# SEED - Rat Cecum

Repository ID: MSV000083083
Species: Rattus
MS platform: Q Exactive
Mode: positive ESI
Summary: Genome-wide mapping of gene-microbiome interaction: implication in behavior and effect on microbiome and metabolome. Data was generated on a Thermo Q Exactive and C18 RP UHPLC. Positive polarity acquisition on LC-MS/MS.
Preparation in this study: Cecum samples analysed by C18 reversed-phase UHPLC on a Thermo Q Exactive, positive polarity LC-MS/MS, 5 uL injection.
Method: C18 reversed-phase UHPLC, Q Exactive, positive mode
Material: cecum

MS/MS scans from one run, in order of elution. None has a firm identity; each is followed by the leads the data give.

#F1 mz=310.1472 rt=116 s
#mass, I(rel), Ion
310.1461, 100, C16H24NO3S+ precursor
146.0271, 62, C5H8NO2S+
100.0217, 10, C4H6NS+
224.0666, 5, 
Annotation: Likely formula C16H23NO3S ([M+H]+, ion C16H24NO3S+). (p = 0.75).
Chance of each structure for C16H23NO3S [M+H]+: 0.23 CCC(C)(C)c1ccc(OCC2NC(C(=O)O)CS2)cc1; 0.06 Cc1ccc(C(C)(C)C)c(OCC2NC(C(=O)O)CS2)c1; 0.71 other

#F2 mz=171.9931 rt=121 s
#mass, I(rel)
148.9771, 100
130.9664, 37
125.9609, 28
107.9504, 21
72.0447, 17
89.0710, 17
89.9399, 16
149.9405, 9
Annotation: Likely inorganic or metal-containing ion. (p = 0.80)

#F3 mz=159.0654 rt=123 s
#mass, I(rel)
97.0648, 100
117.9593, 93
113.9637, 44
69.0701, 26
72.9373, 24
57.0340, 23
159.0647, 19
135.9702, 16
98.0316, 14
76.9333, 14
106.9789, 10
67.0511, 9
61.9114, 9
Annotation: Likely inorganic or metal-containing ion. A better scan would help confirm this. (p = 0.76)

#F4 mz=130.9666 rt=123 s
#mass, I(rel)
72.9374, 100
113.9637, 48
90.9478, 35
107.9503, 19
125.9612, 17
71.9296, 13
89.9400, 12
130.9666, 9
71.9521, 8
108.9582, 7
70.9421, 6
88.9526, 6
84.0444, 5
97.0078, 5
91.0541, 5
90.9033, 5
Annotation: Likely inorganic or metal-containing ion. (p = 0.80)

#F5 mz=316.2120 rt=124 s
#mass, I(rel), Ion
102.0913, 100, C5H12NO+
316.2111, 32, C16H30NO5+ precursor
123.1170, 20, C9H15+
158.0443, 6, C6H8NO4+
184.1705, 5, C11H22NO+
218.8378, 4, 
Annotation: Likely formula C16H29NO5 ([M+H]+, ion C16H30NO5+). Likely class: Fatty Acyls. (p = 0.88).
Chance of each structure for C16H29NO5 [M+H]+: 0.11 COC(=O)CCC(=O)OCCN1C(C)(C)CC(O)CC1(C)C; 0.03 CC1(C)CC(OC(=O)CCCC(=O)O)CC(C)(C)N1CCO (in silico); 0.03 COC(=O)CCC(=O)OC1CC(C)(C)N(CCO)C(C)(C)C1 (in silico); 0.83 other

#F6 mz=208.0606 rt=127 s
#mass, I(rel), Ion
162.0549, 100, C9H8NO2+
84.9598, 37, 
149.0598, 29, C9H9O2+
208.0597, 21, C10H10NO4+ precursor
143.9969, 12, 
181.9435, 5, 
129.0325, 5, C9H5O+
Annotation: Likely formula C10H9NO4 ([M+H]+, ion C10H10NO4+). (p = 0.89)

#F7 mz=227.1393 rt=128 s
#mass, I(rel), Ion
157.0607, 100, C6H9N2O3+
97.0284, 17, C5H5O2+
129.0660, 11, C5H9N2O2+
86.0604, 7, C4H8NO+
Annotation: [M+H]+ of C11H18N2O3; best candidate, uncertain: pentobarbital, CCCC(C)C1(CC)C(=O)NC(=O)NC1=O. (p = 0.61).
Chance of each structure for C11H18N2O3 [M+H]+: 0.61 pentobarbital, CCCC(C)C1(CC)C(=O)NC(=O)NC1=O; 0.14 Amobarbital, CCC1(CCC(C)C)C(=O)N=C(O)NC1=O; 0.08 5-ethyl-5-pentan-3-yl-1,3-diazinane-2,4,6-trione, CCC(CC)C1(CC)C(=O)NC(=O)NC1=O; 0.17 other

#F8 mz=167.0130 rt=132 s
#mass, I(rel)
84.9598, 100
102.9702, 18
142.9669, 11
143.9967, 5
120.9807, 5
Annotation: Likely inorganic or metal-containing ion. (p = 0.80)

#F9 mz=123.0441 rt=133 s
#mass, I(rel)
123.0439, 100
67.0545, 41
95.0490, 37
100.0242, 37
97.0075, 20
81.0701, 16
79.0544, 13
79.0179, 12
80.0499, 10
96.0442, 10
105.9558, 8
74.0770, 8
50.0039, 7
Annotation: Ion formula C7H7O2+; adduct and structure open.

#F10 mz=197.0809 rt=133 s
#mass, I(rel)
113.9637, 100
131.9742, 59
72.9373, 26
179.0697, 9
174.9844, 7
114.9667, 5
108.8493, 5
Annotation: Likely inorganic or metal-containing ion. (p = 0.80)

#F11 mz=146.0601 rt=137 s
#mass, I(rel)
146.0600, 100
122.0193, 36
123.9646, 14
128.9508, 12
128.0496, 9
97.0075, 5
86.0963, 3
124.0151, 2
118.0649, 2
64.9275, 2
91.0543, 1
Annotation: Ion formula C9H8NO+; adduct and structure open.

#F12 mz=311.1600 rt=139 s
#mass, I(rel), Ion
311.1600, 100, C15H23N2O5+ precursor
136.0393, 27, C7H6NO2+
211.1080, 10, C10H15N2O3+
232.7325, 6, 
281.0460, 5, 
70.0302, 5, 
175.2282, 5, 
Annotation: Likely formula C15H22N2O5 ([M+H]+, ion C15H23N2O5+). (p = 0.72)

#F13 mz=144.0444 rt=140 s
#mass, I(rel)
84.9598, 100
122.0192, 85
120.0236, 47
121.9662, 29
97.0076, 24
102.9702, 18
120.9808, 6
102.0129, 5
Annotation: Ion formula probably C9H6NO+. This ion alone may not settle the call. Much of the strong signal is not assigned to this ion.

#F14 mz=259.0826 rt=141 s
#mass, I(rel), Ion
259.0823, 100, C12H11N4O3+ precursor
188.0811, 18, C10H10N3O+
232.0716, 14, C11H10N3O3+
63.9222, 1, 
Annotation: Likely formula C12H10N4O3 ([M+H]+, ion C12H11N4O3+). (p = 0.79)

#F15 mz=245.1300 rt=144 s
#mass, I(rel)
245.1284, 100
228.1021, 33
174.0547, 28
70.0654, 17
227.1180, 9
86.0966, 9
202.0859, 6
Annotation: Fragments with one fitting formula: 86.0966 C5H12N+, 70.0654 C4H8N+.
